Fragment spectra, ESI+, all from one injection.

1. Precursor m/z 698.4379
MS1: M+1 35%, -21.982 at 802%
86.0966 26 C5H12N+
146.9820 39 C2H5NaO4P+
184.0734 6
493.3891 9 C30H53O5+
515.3715 100
639.3642 37 C32H57NaO9P+ loss of C3H9N
698.4388 46 C35H66NNaO9P+ (precursor)
Result: Best ion formula, uncertain: C35H66NNaO9P+. Eluted at 1.6 min. Energy setting: 30.

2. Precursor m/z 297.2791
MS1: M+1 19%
71.0857 27 C5H11+
79.0544 10 C6H7+
81.0700 51 C6H9+
83.0857 66 C6H11+
85.1013 23 C6H13+
93.0701 21 C7H9+
95.0857 59 C7H11+
97.0650 27 C6H9O+
97.1014 62 C7H13+
107.0857 30 C8H11+ loss of C11H26O2
109.1014 32 C8H13+ loss of C11H24O2
111.0806 22 C7H11O+ loss of C12H26O
111.1170 29 C8H15+ loss of C11H22O2
121.1014 55 C9H13+ loss of C10H24O2
123.1170 19 C9H15+ loss of C10H22O2
125.0963 17 C8H13O+ loss of C11H24O
125.1328 11 C9H17+ loss of C10H20O2
129.0908 7 C7H13O2+ loss of C12H24
135.1170 64 C10H15+ loss of C9H22O2
137.1327 9 C10H17+ loss of C9H20O2
139.1120 15 C9H15O+ loss of C10H22O
149.1327 44 C11H17+ loss of C8H20O2
151.1483 10 C11H19+ loss of C8H18O2
153.1279 12 C10H17O+ loss of C9H20O
163.1484 30 C12H19+ loss of C7H18O2
165.1644 9 C12H21+ loss of C7H16O2
167.1432 10 C11H19O+ loss of C8H18O
177.1641 20
181.1590 7 C12H21O+ loss of C7H16O
191.1796 14
195.1743 5 C13H23O+ loss of C6H14O
205.1953 6
209.1889 6
247.2423 100 C18H31+ loss of CH6O2
265.2529 77 C18H33O+ loss of CH4O
297.2792 18 C19H37O2+ (precursor)
Result: C19H37O2+; most likely C19H36O2 as [M+H]+. No structure assigned. Class: Fatty Acyls. (p = 0.84). Eluted at 2.4 min. Energy setting: 30.

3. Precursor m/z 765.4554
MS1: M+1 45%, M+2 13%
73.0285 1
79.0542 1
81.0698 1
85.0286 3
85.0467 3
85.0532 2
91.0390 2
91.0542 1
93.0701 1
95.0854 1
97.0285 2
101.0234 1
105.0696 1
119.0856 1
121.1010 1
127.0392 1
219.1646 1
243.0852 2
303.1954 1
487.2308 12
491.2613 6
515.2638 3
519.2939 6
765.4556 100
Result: By mass alone: 127.0392 C6H7O3+, 121.1010 C9H13+, 105.0696 C8H9+, 101.0234 C4H5O3+, 97.0285 C5H5O2+, 95.0854 C7H11+, 93.0701 C7H9+, 91.0542 C7H7+, 91.0390 C3H7O3+, 85.0286 C4H5O2+, 81.0698 C6H9+, 79.0542 C6H7+, 73.0285 C3H5O2+. Eluted at 3.4 min. Energy setting: 30.

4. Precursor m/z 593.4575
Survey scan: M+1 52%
79.0544 30 C6H7+
81.0700 32 C6H9+
83.0854 3 C6H11+
91.0544 15 C7H7+
93.0701 35 C7H9+
95.0493 4 C6H7O+
95.0857 29 C7H11+
97.1013 1
105.0702 11 C8H9+
107.0857 19 C8H11+
109.1013 11 C8H13+
117.0699 2 C9H9+
119.0857 11 C9H11+
121.1014 22 C9H13+
123.1170 3 C9H15+
131.0855 6 C10H11+
133.1015 9 C10H13+
135.1171 13 C10H15+
145.1013 4 C11H13+
147.1171 6 C11H15+
149.1326 7 C11H17+
151.1119 3 C10H15O+
159.1170 4 C12H15+
161.1319 5 C12H17+
163.1482 1
173.1333 3 C13H17+
175.1475 2 C13H19+
187.1489 1
189.1629 1
261.2228 3
304.2200 1
315.2358 1
317.2479 1
335.2590 3 C21H35O3+
389.2696 1
593.4570 100 C39H61O4+ (precursor)
Result: C39H61O4+; most likely C39H62O5 as [M+H-H2O]+. No structure assigned. (p = 0.78). Eluted at 3.5 min. Energy setting: 30.

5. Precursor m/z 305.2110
79.0544 5 C6H7+
81.0698 5 C6H9+
83.0856 5 C6H11+
91.0544 7 C7H7+
93.0702 8 C7H9+
95.0854 4 C7H11+
97.0648 3 C6H9O+
97.1012 3 C7H13+
105.0700 29 C8H9+
107.0855 5 C8H11+ loss of C11H18O3
109.1013 1
117.0695 4 C9H9+ loss of C10H20O3
119.0857 26 C9H11+ loss of C10H18O3
121.1012 4 C9H13+ loss of C10H16O3
129.0694 4 C10H9+ loss of C9H20O3
131.0853 8 C10H11+ loss of C9H18O3
133.1012 55 C10H13+ loss of C9H16O3
135.1169 3 C10H15+ loss of C9H14O3
143.0858 5 C11H11+ loss of C8H18O3
145.1012 16 C11H13+ loss of C8H16O3
147.1168 31 C11H15+ loss of C8H14O3
157.1014 7 C12H13+ loss of C7H16O3
159.1170 4 C12H15+ loss of C7H14O3
161.1323 1
171.1170 16 C13H15+ loss of C6H14O3
185.1323 3 C14H17+ loss of C5H12O3
187.1479 1
213.1639 34 C16H21+ loss of C3H8O3
219.1858 1
231.1745 8 C16H23O+ loss of C3H6O2
305.2113 100 C19H29O3+ (precursor)
Result: A weak lead: MG 16:4, C19H30O4, [M+H-H2O]+. (p = 0.63). Eluted at 3.9 min. Energy setting: 30.

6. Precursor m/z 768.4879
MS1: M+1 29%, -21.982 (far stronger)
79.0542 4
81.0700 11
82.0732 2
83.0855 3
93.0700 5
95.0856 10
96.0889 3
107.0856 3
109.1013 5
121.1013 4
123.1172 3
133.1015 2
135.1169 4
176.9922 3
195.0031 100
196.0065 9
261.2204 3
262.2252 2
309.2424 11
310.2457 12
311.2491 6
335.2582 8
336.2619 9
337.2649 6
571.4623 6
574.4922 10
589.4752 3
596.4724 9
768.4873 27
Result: Best ion formula, uncertain: C40H73NaO10P+. Eluted at 4.2 min. Energy setting: 30.

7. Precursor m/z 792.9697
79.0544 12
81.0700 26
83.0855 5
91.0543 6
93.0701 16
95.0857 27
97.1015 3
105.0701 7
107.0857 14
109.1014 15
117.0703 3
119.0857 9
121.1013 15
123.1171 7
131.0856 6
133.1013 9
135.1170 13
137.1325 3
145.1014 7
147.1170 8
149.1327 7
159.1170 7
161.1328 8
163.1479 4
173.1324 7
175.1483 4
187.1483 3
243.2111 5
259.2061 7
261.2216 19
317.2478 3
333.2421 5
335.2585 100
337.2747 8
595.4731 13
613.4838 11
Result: By mass alone: 173.1324 C13H17+, 161.1328 C12H17+, 159.1170 C12H15+, 149.1327 C11H17+, 147.1170 C11H15+, 145.1014 C11H13+, 135.1170 C10H15+, 133.1013 C10H13+, 131.0856 C10H11+, 123.1171 C9H15+, 121.1013 C9H13+, 119.0857 C9H11+, 109.1014 C8H13+, 107.0857 C8H11+, 105.0701 C8H9+, 95.0857 C7H11+, 93.0701 C7H9+, 91.0543 C7H7+, 83.0855 C6H11+, 81.0700 C6H9+, 79.0544 C6H7+. The spectrum may be mixed. Eluted at 4.3 min. Energy setting: 30.

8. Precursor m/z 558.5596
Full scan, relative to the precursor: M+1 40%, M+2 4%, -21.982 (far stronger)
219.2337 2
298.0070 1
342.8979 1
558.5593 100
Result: Best ion formula, uncertain: C36H73NNaO+. This ion alone may not settle the call. Eluted at 8.0 min. Energy setting: 30.

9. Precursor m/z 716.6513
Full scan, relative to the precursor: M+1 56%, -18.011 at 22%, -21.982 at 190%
81.0700 4 C6H9+
93.0700 2 C7H9+
95.0857 2 C7H11+
107.0855 1 C8H11+
109.1013 2 C8H13+
121.1015 2 C9H13+
123.1169 1 C9H15+
135.1174 1 C10H15+
149.1327 1 C11H17+
179.1551 1
213.2020 3
716.6534 100 C44H87NNaO4+ (precursor)
Result: A weak lead: Cer 44:1;O3, C44H87NO4, [M+Na]+. This ion alone may not settle the call. (p = 0.52). Eluted at 8.2 min. Energy setting: 30.

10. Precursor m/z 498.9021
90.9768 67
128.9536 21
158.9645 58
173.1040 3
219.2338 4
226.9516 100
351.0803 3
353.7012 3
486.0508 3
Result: Reads as salt cluster ion (C7H3O10F6Na6+). (p = 0.96). Eluted at 12.7 min. Energy setting: 30.

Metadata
Organism or sample type: Arabidopsis thaliana
Acquired on: Thermo Q Exactive HF hybrid Orbitrap
Material: plant tissue
Method: lipidomics, CSH C18, positive mode
Study: Arabidopsis Nit1 knockout metabolomics
Accession: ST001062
